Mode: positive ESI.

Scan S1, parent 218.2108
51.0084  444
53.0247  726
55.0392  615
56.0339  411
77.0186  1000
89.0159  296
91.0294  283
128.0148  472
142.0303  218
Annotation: Tentative composition C12H28NO2+. This scan alone may not settle the call. Much of the strong signal is not assigned to this ion. tR 1.4 min.

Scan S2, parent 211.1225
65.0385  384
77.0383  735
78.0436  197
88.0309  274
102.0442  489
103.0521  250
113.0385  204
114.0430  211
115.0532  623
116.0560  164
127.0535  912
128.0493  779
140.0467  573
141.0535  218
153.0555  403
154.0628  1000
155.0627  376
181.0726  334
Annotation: Tentative composition C14H15N2+. This scan alone may not settle the call. tR 1.4 min.

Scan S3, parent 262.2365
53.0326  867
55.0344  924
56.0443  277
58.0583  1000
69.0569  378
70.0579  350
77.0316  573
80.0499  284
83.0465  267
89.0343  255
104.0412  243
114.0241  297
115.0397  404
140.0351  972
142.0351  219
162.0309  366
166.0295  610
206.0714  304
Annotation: Tentative composition C14H32NO3+. This scan alone may not settle the call. Much of the strong signal is not assigned to this ion. tR 1.5 min.

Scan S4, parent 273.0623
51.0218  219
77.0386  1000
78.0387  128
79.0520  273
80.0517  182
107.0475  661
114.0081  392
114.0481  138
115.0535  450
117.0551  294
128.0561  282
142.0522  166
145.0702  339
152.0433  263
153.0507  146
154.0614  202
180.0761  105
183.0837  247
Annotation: Small ions: 77.0386 C6H5+. No confident formula. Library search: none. tR 1.4 min.

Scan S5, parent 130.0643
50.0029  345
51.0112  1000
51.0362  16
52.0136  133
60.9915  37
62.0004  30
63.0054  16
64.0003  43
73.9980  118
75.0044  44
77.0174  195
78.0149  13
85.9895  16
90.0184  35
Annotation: Likely Quinoline, c1ccc2ncccc2c1 (C9H7N, [M+H]+). (p = 0.74). tR 1.4 min.
Chance of each structure for C9H7N [M+H]+: Quinoline, c1ccc2ncccc2c1 74%; Isoquinoline, c1ccc2cnccc2c1 6%; none of these 20%
Peak assignments: 50.0029 C3N+ (loss of C6H8)

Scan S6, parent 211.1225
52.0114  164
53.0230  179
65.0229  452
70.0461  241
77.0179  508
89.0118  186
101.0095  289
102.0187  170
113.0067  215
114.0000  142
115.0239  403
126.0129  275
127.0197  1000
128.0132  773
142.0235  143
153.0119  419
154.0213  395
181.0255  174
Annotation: Tentative composition C14H15N2+. This scan alone may not settle the call. Much of the strong signal is not assigned to this ion. tR 1.4 min.

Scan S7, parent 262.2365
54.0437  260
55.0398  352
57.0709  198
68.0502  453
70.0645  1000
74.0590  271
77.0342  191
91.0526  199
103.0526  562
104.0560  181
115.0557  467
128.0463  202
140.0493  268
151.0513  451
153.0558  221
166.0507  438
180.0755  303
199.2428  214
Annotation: Ion formula C14H32NO3+; adduct and structure open. This scan alone may not settle the call. tR 1.4 min.

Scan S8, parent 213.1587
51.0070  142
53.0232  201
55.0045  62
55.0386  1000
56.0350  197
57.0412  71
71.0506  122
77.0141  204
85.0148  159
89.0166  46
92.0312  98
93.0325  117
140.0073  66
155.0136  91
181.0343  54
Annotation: Tentative composition C11H21N2O2+. This scan alone may not settle the call. Much of the strong signal is not assigned to this ion. tR 1.4 min.

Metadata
Source: Antarctic bacteria
Mass spectrometer: Agilent QTOF
Preparation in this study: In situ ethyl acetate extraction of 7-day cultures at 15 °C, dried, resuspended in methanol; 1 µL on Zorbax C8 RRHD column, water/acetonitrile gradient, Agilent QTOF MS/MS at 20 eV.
Sample: treatment: lipopolysaccharide (LPS); medium: M2
Title: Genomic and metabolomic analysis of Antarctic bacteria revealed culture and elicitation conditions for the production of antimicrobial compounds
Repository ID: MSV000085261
